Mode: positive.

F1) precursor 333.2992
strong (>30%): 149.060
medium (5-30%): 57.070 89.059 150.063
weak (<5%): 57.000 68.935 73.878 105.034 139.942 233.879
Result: C19H41O4+; most likely C19H40O4 as [M+H]+. No structure assigned. Retention time: 11.5 min.

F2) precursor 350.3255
strong (>30%): 57.070 [C4H9+] 77.023 [C2H5O3+] 89.060 151.096 [C6H15O4+ loss of C13H29N]
medium (5-30%): 51.069 52.988 54.949 71.085 [C5H11+] 75.026 76.025 84.924 85.101 [C6H13+] 87.948 133.086 171.021 289.222 294.680
Result: Tentatively 2-[2-(2-tridecoxyethoxy)ethoxy]ethanol, CCCCCCCCCCCCCOCCOCCOCCO or a related isomer (C19H40O4, [M+NH4]+). (p = 0.66). Retention time: 11.6 min.
Structure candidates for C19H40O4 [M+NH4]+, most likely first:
  2-[2-(2-tridecoxyethoxy)ethoxy]ethanol, CCCCCCCCCCCCCOCCOCCOCCO (0.66)
  2-[2-[2-(11-methyldodecoxy)ethoxy]ethoxy]ethanol, CC(C)CCCCCCCCCCOCCOCCOCCO (0.04)
  other (0.30)

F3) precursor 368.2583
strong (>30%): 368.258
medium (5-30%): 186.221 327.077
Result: Best ion formula, uncertain: C24H34NO2+. This scan alone may not settle the call. Retention time: 11.6 min.

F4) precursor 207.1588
strong (>30%): 59.049 [C3H7O+ loss of C7H16O3] 73.065 [C4H9O+ loss of C6H14O3]
medium (5-30%): 84.959 112.069 115.964 155.857 166.084 186.083
weak (<5%): 65.976 69.083
Result: Best ion formula, uncertain: C10H23O4+. This scan alone may not settle the call. (p = 0.88). Retention time: 11.6 min.
Structure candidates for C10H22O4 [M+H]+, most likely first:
  COCC(C)OCC(C)OCC(C)O (0.14)
  other (0.86)

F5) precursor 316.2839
strong (>30%): 81.070 [C6H9+] 95.085 [C7H11+] 149.059
medium (5-30%): 57.070 [C4H9+] 67.054 [C5H7+] 69.070 [C5H9+] 71.086 [C5H11+] 83.085 [C6H11+] 97.101 [C7H13+] 105.033 109.101 [C8H13+] 121.101 [C9H13+ loss of C9H25NO3] 123.117 [C9H15+ loss of C9H23NO3] 133.101 [C10H13+ loss of C8H25NO3] 150.063 161.133 [C12H17+ loss of C6H21NO3] 187.112 245.227 [C18H29+ loss of H9NO3] 263.236 [C18H31O+ loss of 2 H2O + NH3]
weak (<5%): 55.054 [C4H7+] 64.933 79.054 91.054 97.065 137.132 [C10H17+ loss of C8H21NO3] 149.133 178.165 253.252 [C17H33O+ loss of CH5NO2]
Result: Best ion formula, uncertain: C18H38NO3+. (p = 0.87). Retention time: 11.7 min.

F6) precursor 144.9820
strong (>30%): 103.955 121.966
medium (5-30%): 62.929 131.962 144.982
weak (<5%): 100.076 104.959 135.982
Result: Likely inorganic or metal-containing ion. (p = 0.80). Retention time: 11.8 min.

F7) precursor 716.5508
strong (>30%): 89.060 [C4H9O2+] 133.086 [C6H13O3+] 368.258 [C24H34NO2+] 369.260 370.260 [C20H36NO5+]
medium (5-30%): 57.070 [C4H9+] 59.049 [C3H7O+] 71.085 [C5H11+] 75.026 79.903 79.920 79.956 85.101 [C6H13+] 87.044 [C4H7O2+] 197.948
Result: Best ion formula, uncertain: C36H78NO12+. (p = 0.84). Retention time: 11.8 min.

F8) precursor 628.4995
strong (>30%): 89.059 [C4H9O2+] 133.086 [C6H13O3+] 221.084
medium (5-30%): 57.070 [C4H9+] 71.085 [C5H11+] 80.921 85.101 [C6H13+] 101.060 [C5H9O2+] 107.873 191.893 218.782 222.085 223.082 [C8H15O7+] 224.082 226.043 253.893 470.892 603.087
Result: Tentatively CCCCCCCCCCCCCCOCCOCCOCCOCCOCCOCCOCCOCCOCCO or a related isomer (C32H66O10, [M+NH4]+). (p = 0.51). Retention time: 11.8 min.
Structure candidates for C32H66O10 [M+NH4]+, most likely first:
  CCCCCCCCCCCCCCOCCOCCOCCOCCOCCOCCOCCOCCOCCO (0.35)
  CCCCCCCOCCOCCOCCOCCOCCOCCOCCOCCOCCOCCCCCCC (0.03)
  CCCCCCCCCCCCOCCCCOCCOCCOCCOCCOCCOCCOCCOCCO (0.03)
  other (0.59)

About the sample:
Organisms in the study include: Aspergillaceae sp., Meruliaceae sp.
Acquired on: Q Exactive Plus
Preparation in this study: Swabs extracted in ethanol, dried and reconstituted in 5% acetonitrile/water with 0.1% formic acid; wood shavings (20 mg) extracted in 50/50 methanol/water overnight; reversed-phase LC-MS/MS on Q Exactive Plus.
Material: unwetted wood shavings
Extract: 50/50 methanol/water
Dataset: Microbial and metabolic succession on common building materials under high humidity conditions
